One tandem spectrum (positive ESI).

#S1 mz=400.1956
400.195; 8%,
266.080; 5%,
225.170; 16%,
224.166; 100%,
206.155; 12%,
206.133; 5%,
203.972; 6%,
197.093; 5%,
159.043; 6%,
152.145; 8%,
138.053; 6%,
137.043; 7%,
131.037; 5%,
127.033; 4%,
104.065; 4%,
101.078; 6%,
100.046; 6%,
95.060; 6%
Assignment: Precursor loses C6H8O6 to 224.166. By mass alone: 95.060 C5H7N2+. No formula scored well. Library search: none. Retention time: 0.5 min.

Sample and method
Source given for the study: animalia
MS platform: maXis
Preparation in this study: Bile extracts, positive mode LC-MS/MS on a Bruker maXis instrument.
Material: bile
Method: positive mode LC-MS/MS, maXis
Title: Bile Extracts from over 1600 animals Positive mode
